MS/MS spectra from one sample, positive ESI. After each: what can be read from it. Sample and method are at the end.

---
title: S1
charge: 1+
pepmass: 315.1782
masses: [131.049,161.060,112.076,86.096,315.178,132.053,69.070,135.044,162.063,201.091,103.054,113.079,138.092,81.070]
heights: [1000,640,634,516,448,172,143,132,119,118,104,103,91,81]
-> Ion formula C19H24NO3+; adduct and structure open. Likely class: Benzodioxoles. The selected precursor is its M+1 isotope peak. Elutes at 5.0 min.

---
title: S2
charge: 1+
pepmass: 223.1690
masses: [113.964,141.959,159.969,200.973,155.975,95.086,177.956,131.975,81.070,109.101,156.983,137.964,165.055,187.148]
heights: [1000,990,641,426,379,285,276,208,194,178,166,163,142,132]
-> C14H23O2+; most likely C14H22O2 as [M+H]+. No structure assigned. Some main peaks are unassigned, so the spectrum may be mixed. Elutes at 5.4 min.

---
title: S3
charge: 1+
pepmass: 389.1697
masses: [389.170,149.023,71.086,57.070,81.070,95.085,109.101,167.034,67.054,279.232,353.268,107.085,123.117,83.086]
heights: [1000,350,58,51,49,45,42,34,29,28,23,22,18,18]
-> Formula candidates: C16H31NaO7P+ (84% of fragment height). By mass alone: 123.117 C9H15+, 109.101 C8H13+, 107.085 C8H11+, 95.085 C7H11+, 83.086 C6H11+, 81.070 C6H9+, 71.086 C5H11+, 67.054 C5H7+, 57.070 C4H9+. Elutes at 5.5 min.

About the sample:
Source: Homo sapiens
Instrument: Q Exactive
Sample: material: stool; clinical group: schizophrenia; method: positive mode, Q Exactive
Data set: Schizophrenia and aging study
